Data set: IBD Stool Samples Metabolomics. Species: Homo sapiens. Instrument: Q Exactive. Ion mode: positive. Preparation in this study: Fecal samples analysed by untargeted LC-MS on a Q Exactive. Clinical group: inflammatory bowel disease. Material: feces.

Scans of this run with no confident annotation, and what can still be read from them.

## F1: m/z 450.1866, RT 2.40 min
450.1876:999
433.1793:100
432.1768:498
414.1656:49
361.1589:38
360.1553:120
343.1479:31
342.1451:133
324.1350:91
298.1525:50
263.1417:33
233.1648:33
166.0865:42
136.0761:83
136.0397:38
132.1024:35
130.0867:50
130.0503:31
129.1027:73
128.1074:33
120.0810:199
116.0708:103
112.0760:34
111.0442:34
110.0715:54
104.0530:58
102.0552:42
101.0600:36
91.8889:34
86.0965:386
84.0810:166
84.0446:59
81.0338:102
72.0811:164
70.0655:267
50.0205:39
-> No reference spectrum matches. Tentative formulas, best first: C21H28N3O8+ (92% of fragment height). The first would be C21H27N3O8 as [M+H]+. If C21H28N3O8+: assigned ions: 432.1768 C21H26N3O7+, 414.1656 C21H24N3O6+, 360.1553 C18H22N3O5+, 342.1451 C18H20N3O4+, 324.1350 C18H18N3O3+, 233.1648 C14H21N2O+, 166.0865 C9H12NO2+, 136.0761 C8H10NO+, 136.0397 C7H6NO2+, 132.1024 C6H14NO2+, 130.0867 C6H12NO2+, 130.0503 C5H8NO3+, 129.1027 C6H13N2O+, 128.1074 C7H14NO+, 120.0810 C8H10N+, 116.0708 C5H10NO2+, 112.0760 C6H10NO+, 111.0442 C6H7O2+, 110.0715 C5H8N3+, 102.0552 C4H8NO2+, 101.0600 C5H9O2+, 86.0965 C5H12N+, 84.0810 C5H10N+, 84.0446 C4H6NO+, 81.0338 C5H5O+, 72.0811 C4H10N+, 70.0655 C4H8N+. Mass differences fit H2O to 432.1768.

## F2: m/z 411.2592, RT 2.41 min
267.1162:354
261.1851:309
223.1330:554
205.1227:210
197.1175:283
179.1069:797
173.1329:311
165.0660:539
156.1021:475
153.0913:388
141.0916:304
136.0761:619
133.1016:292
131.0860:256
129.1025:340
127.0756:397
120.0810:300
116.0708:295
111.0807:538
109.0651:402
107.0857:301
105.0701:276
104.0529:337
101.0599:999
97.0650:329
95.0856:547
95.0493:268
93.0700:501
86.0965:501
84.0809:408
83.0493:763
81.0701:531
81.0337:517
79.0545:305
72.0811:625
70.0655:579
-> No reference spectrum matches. No confident formula. Fragments with one fitting formula: 173.1329 C13H17+, 156.1021 C8H14NO2+, 153.0913 C9H13O2+, 141.0916 C8H13O2+, 136.0761 C8H10NO+, 133.1016 C10H13+, 131.0860 C10H11+, 129.1025 C6H13N2O+, 127.0756 C7H11O2+, 120.0810 C8H10N+, 116.0708 C5H10NO2+, 111.0807 C7H11O+, 109.0651 C7H9O+, 107.0857 C8H11+, 105.0701 C8H9+, 101.0599 C5H9O2+, 97.0650 C6H9O+, 95.0856 C7H11+, 95.0493 C6H7O+, 93.0700 C7H9+, 86.0965 C5H12N+, 84.0809 C5H10N+, 83.0493 C5H7O+, 81.0701 C6H9+, 81.0337 C5H5O+, 79.0545 C6H7+, 72.0811 C4H10N+, 70.0655 C4H8N+. Often a marker: 136.0761 (tyrosine immonium), 120.0810 (phenylalanine immonium), 86.0965 (leucine or isoleucine immonium); isomers are possible.

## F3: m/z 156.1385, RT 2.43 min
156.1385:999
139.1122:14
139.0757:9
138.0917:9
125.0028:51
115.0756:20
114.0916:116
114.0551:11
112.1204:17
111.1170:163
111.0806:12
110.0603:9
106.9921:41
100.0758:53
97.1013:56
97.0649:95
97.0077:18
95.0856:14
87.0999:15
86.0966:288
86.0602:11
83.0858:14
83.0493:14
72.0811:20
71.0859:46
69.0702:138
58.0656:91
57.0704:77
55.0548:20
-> Probably FA 9:1 amide, C9H17NO, as [M+H]+.
Annotated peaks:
- 156.1385 precursor
- 139.1122 C9H15O+ (NH3 lost)
- 114.0916 C6H12NO+ (C3H6 lost)
- 111.1170 C8H15+ (CH3NO lost)
- 111.0806 C7H11O+ (C2H7N lost)
- 100.0758 C5H10NO+ (C4H8 lost)
- 97.1013 C7H13+ (C2H5NO lost)
- 97.0649 C6H9O+ (C3H9N lost)
- 95.0856 C7H11+ (C2H7NO lost)
- 86.0966 C5H12N+ (C4H6O lost)
- 83.0858 C6H11+ (C3H7NO lost)
- 83.0493 C5H7O+ (C4H11N lost)
- 72.0811 C4H10N+ (C5H8O lost)
- 71.0859 C5H11+ (C4H7NO lost)
- 69.0702 C5H9+ (C4H9NO lost)
- 58.0656 C3H8N+ (C6H10O lost)
- 57.0704 C4H9+ (C5H9NO lost)
- 55.0548 C4H7+

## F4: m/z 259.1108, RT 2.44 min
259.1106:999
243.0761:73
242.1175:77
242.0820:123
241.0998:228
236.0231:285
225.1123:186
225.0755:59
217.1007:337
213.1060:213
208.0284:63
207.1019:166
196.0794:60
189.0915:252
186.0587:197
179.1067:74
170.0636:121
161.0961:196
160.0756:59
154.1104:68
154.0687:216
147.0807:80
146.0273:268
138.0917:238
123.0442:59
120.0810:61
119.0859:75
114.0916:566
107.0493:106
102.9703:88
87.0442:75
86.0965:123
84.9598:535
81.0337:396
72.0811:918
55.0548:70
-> Ion formula probably C11H19N2O3S+.
Annotated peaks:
- 259.1106 precursor
- 217.1007 C9H17N2O2S+ (C2H2O lost)
- 213.1060 C10H17N2OS+ (CH2O2 lost)
- 196.0794 C10H14NOS+ (CH5NO2 lost)
- 186.0587 C8H12NO2S+ (C3H7NO lost)
- 179.1067 C11H15O2+ (H4N2OS lost)
- 170.0636 C8H12NOS+ (C3H7NO2 lost)
- 161.0961 C11H13O+ (H6N2O2S lost)
- 160.0756 C10H10NO+ (CH9NO2S lost)
- 154.0687 C8H12NS+
- 147.0807 C10H11O+
- 146.0273 C5H8NO2S+
- 138.0917 C8H12NO+
- 123.0442 C7H7O2+
- 120.0810 C8H10N+
- 119.0859 C9H11+
- 114.0916 C6H12NO+
- 107.0493 C7H7O+
- 87.0442 C4H7O2+
- 86.0965 C5H12N+
- 81.0337 C5H5O+
- 72.0811 C4H10N+
- 55.0548 C4H7+

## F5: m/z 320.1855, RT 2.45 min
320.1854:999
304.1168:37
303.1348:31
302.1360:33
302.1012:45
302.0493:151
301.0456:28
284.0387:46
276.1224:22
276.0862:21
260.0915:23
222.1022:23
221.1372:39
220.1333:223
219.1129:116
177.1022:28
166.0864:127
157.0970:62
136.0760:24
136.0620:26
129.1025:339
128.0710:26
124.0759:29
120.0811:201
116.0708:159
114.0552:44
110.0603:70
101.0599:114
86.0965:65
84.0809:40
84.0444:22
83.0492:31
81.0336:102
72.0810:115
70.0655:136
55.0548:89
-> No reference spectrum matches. No confident formula. Fragments with one fitting formula: 157.0970 C7H13N2O2+, 136.0760 C8H10NO+, 136.0620 C5H6N5+, 129.1025 C6H13N2O+, 128.0710 C6H10NO2+, 124.0759 C7H10NO+, 120.0811 C8H10N+, 116.0708 C5H10NO2+, 114.0552 C5H8NO2+, 110.0603 C6H8NO+, 101.0599 C5H9O2+, 86.0965 C5H12N+, 84.0809 C5H10N+, 84.0444 C4H6NO+, 83.0492 C5H7O+, 81.0336 C5H5O+, 72.0810 C4H10N+, 70.0655 C4H8N+, 55.0548 C4H7+. Often a marker: 120.0811 (phenylalanine immonium), 86.0965 (leucine or isoleucine immonium), 70.0655 (proline immonium); isomers are possible.

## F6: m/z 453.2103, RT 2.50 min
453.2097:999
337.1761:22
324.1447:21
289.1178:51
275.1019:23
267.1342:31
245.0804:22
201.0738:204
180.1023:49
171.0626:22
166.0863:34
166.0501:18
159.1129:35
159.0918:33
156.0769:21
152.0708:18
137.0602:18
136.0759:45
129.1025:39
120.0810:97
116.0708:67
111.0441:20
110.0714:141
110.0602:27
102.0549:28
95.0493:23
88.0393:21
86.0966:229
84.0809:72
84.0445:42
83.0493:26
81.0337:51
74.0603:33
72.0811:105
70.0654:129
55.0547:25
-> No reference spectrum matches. No confident formula. Fragments with one fitting formula: 159.1129 C7H15N2O2+, 159.0918 C10H11N2+, 156.0769 C6H10N3O2+, 152.0708 C8H10NO2+, 137.0602 C8H9O2+, 136.0759 C8H10NO+, 129.1025 C6H13N2O+, 120.0810 C8H10N+, 116.0708 C5H10NO2+, 111.0441 C6H7O2+, 110.0714 C5H8N3+, 110.0602 C6H8NO+, 102.0549 C4H8NO2+, 95.0493 C6H7O+, 88.0393 C3H6NO2+, 86.0966 C5H12N+, 84.0809 C5H10N+, 84.0445 C4H6NO+, 83.0493 C5H7O+, 81.0337 C5H5O+, 74.0603 C3H8NO+, 72.0811 C4H10N+, 70.0654 C4H8N+, 55.0547 C4H7+. Often a marker: 136.0759 (tyrosine immonium), 120.0810 (phenylalanine immonium), 110.0714 (histidine immonium); isomers are possible.

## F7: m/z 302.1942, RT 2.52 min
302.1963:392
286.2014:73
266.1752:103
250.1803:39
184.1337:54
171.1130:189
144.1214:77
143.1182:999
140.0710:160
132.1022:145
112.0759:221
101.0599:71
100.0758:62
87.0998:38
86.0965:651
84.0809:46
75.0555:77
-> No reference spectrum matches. No confident formula. Fragments with one fitting formula: 143.1182 C7H15N2O+, 132.1022 C6H14NO2+, 101.0599 C5H9O2+, 100.0758 C5H10NO+, 86.0965 C5H12N+, 75.0555 C2H7N2O+. Often a marker: 86.0965 (leucine or isoleucine immonium); isomers are possible.

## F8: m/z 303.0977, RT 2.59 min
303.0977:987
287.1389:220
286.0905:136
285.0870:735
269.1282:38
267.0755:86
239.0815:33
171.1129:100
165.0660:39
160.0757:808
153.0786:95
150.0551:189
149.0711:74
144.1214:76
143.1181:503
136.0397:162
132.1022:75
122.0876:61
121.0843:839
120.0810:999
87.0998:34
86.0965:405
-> C15H15N2O5+; most likely C15H14N2O5 as [M+H]+. No structure assigned.
Annotated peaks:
- 303.0977 precursor
- 285.0870 C15H13N2O4+ (H2O lost)
- 160.0757 C10H10NO+
- 150.0551 C8H8NO2+
- 149.0711 C8H9N2O+
- 136.0397 C7H6NO2+
- 120.0810 C8H10N+

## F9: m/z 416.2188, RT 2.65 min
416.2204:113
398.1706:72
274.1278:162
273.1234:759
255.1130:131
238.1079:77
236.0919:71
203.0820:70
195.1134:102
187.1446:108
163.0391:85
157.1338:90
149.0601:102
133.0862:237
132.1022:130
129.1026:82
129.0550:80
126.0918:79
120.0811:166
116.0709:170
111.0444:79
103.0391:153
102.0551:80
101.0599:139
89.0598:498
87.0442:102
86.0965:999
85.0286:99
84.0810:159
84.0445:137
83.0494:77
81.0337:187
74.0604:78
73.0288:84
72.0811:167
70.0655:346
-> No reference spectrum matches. Tentative formulas, best first: C22H30N3O5+ (96% of fragment height). Fragments with one fitting formula: 157.1338 C8H17N2O+, 133.0862 C6H13O3+, 132.1022 C6H14NO2+, 129.1026 C6H13N2O+, 129.0550 C6H9O3+, 126.0918 C7H12NO+, 120.0811 C8H10N+, 116.0709 C5H10NO2+, 111.0444 C6H7O2+, 103.0391 C4H7O3+, 102.0551 C4H8NO2+, 101.0599 C5H9O2+, 89.0598 C4H9O2+, 87.0442 C4H7O2+, 86.0965 C5H12N+, 85.0286 C4H5O2+, 84.0810 C5H10N+, 84.0445 C4H6NO+, 83.0494 C5H7O+, 81.0337 C5H5O+, 74.0604 C3H8NO+, 73.0288 C3H5O2+, 72.0811 C4H10N+, 70.0655 C4H8N+. Often a marker: 133.0862 (polyethylene glycol unit), 120.0811 (phenylalanine immonium), 89.0598 (polyethylene glycol unit); isomers are possible.

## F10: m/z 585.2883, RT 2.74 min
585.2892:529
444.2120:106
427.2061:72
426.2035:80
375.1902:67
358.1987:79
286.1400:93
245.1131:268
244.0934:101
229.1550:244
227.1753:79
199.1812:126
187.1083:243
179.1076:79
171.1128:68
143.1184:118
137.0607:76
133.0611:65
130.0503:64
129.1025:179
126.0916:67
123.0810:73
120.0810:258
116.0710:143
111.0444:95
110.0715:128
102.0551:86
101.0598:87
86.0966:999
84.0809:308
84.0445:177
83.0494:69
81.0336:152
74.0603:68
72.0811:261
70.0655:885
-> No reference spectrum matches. Tentative formulas, best first: C25H41N6O10+ (100% of fragment height). Fragments with one fitting formula: 171.1128 C8H15N2O2+, 143.1184 C7H15N2O+, 130.0503 C5H8NO3+, 129.1025 C6H13N2O+, 126.0916 C7H12NO+, 123.0810 C8H11O+, 120.0810 C8H10N+, 116.0710 C5H10NO2+, 111.0444 C6H7O2+, 110.0715 C5H8N3+, 102.0551 C4H8NO2+, 101.0598 C5H9O2+, 86.0966 C5H12N+, 84.0809 C5H10N+, 84.0445 C4H6NO+, 83.0494 C5H7O+, 81.0336 C5H5O+, 74.0603 C3H8NO+, 72.0811 C4H10N+, 70.0655 C4H8N+. Often a marker: 120.0810 (phenylalanine immonium), 86.0966 (leucine or isoleucine immonium), 84.0809 (lysine or pipecolate immonium); isomers are possible.

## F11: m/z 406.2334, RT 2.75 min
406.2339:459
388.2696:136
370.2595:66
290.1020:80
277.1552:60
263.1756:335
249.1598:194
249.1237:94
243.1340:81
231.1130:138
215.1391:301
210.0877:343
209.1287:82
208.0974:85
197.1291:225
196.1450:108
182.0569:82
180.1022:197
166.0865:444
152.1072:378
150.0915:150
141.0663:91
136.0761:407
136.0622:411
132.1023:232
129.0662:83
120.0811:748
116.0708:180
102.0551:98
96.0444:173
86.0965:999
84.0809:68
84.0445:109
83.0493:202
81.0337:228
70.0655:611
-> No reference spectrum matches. Tentative formulas, best first: C21H32N3O5+ (94% of fragment height). The first would be C21H31N3O5 as [M+H]+. If C21H32N3O5+: fragment formulas: 290.1020 C15H16NO5+, 277.1552 C15H21N2O3+, 263.1756 C15H23N2O2+, 249.1598 C14H21N2O2+, 249.1237 C13H17N2O3+, 243.1340 C11H19N2O4+, 231.1130 C13H15N2O2+, 215.1391 C10H19N2O3+, 210.0877 C9H12N3O3+, 209.1287 C11H17N2O2+, 208.0974 C11H14NO3+, 197.1291 C10H17N2O2+, 196.1450 C10H18N3O+, 182.0569 C7H8N3O3+, 180.1022 C10H14NO2+, 166.0865 C9H12NO2+, 152.1072 C9H14NO+, 150.0915 C9H12NO+, 141.0663 C6H9N2O2+, 136.0761 C8H10NO+, 132.1023 C6H14NO2+, 129.0662 C5H9N2O2+, 120.0811 C8H10N+, 116.0708 C5H10NO2+, 102.0551 C4H8NO2+, 96.0444 C5H6NO+, 86.0965 C5H12N+, 84.0809 C5H10N+, 84.0445 C4H6NO+, 83.0493 C5H7O+, 81.0337 C5H5O+, 70.0655 C4H8N+.

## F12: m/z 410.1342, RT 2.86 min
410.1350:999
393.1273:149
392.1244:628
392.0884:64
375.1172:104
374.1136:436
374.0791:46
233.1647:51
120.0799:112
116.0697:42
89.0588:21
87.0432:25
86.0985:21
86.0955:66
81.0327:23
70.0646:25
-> Ion formula probably C21H20N3O6+.
Annotated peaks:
- 410.1350 precursor
- 392.1244 C21H18N3O5+ (H2O lost)
- 374.1136 C21H16N3O4+ (2 H2O lost)

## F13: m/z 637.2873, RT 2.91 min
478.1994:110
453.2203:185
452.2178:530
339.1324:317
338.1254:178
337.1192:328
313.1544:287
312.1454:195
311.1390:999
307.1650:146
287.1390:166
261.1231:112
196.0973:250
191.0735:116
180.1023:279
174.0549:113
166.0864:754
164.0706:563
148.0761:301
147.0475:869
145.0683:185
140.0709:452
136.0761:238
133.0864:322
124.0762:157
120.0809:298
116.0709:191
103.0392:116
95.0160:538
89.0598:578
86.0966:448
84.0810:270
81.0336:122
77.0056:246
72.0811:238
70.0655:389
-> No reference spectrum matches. No confident formula. Fragments with one fitting formula: 140.0709 C7H10NO2+, 136.0761 C8H10NO+, 133.0864 C6H13O3+, 124.0762 C7H10NO+, 120.0809 C8H10N+, 116.0709 C5H10NO2+, 103.0392 C4H7O3+, 89.0598 C4H9O2+, 86.0966 C5H12N+, 84.0810 C5H10N+, 81.0336 C5H5O+, 72.0811 C4H10N+, 70.0655 C4H8N+. Often a marker: 136.0761 (tyrosine immonium), 133.0864 (polyethylene glycol unit), 120.0809 (phenylalanine immonium); isomers are possible.

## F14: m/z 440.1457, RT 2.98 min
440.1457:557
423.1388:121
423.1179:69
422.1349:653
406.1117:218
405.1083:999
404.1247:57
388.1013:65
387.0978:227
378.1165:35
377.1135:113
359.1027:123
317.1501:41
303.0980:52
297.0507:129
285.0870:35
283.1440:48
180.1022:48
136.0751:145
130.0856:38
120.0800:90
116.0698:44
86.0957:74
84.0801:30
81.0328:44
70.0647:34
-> C22H22N3O7+; most likely C22H21N3O7 as [M+H]+. No structure assigned.
Annotated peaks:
- 440.1457 precursor
- 422.1349 C22H20N3O6+ (H2O lost)
- 405.1083 C22H17N2O6+ (H2O + NH3 lost)
- 404.1247 C22H18N3O5+ (2 H2O lost)
- 387.0978 C22H15N2O5+ (2 H2O + NH3 lost)
- 377.1135 C21H17N2O5+ (CH5NO2 lost)
- 359.1027 C21H15N2O4+ (CH7NO3 lost)
- 303.0980 C15H15N2O5+
- 297.0507 C15H9N2O5+
- 283.1440 C17H19N2O2+
- 180.1022 C10H14NO2+
- 136.0751 C8H10NO+
- 120.0800 C8H10N+
- 116.0698 C5H10NO2+
- 86.0957 C5H12N+
- 81.0328 C5H5O+

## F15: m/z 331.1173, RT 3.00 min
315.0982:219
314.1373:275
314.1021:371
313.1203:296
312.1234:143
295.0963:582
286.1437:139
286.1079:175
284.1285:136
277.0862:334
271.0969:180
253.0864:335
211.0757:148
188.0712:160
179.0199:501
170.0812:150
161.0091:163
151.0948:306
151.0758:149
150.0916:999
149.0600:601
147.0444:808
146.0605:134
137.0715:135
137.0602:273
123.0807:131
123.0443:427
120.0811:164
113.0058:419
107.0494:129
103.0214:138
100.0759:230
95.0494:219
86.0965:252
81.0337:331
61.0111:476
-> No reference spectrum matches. No confident formula. Mass differences fit 2 H2O to 295.0963, 3 H2O to 277.0862, C2H4O2 to 271.0969. Fragments with one fitting formula: 170.0812 C8H12NO3+, 151.0758 C9H11O2+, 150.0916 C9H12NO+, 137.0715 C7H9N2O+, 137.0602 C8H9O2+, 123.0807 C8H11O+, 123.0443 C7H7O2+, 120.0811 C8H10N+, 107.0494 C7H7O+, 100.0759 C5H10NO+, 95.0494 C6H7O+, 86.0965 C5H12N+, 81.0337 C5H5O+. Often a marker: 120.0811 (phenylalanine immonium), 86.0965 (leucine or isoleucine immonium); isomers are possible.

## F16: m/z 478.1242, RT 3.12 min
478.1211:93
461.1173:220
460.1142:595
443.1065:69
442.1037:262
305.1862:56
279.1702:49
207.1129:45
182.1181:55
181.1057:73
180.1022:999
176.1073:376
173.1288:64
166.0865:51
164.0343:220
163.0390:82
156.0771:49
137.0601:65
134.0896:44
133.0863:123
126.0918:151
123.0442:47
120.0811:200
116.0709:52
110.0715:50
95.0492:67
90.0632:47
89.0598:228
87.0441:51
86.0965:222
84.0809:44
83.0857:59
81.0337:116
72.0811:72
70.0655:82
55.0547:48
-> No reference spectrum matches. Tentative formulas, best first: C24H20N3O8+ (91% of fragment height). The first would be C24H19N3O8 as [M+H]+. If C24H20N3O8+: fragment formulas: 460.1142 C24H18N3O7+, 442.1037 C24H16N3O6+, 166.0865 C9H12NO2+, 164.0343 C8H6NO3+, 163.0390 C9H7O3+, 156.0771 C6H10N3O2+, 137.0601 C8H9O2+, 123.0442 C7H7O2+, 120.0811 C8H10N+, 116.0709 C5H10NO2+, 110.0715 C5H8N3+, 95.0492 C6H7O+, 89.0598 C4H9O2+, 87.0441 C4H7O2+, 84.0809 C5H10N+, 83.0857 C6H11+, 81.0337 C5H5O+, 72.0811 C4H10N+, 70.0655 C4H8N+, 55.0547 C4H7+. Mass differences fit H2O to 460.1142, 2 H2O to 442.1037.
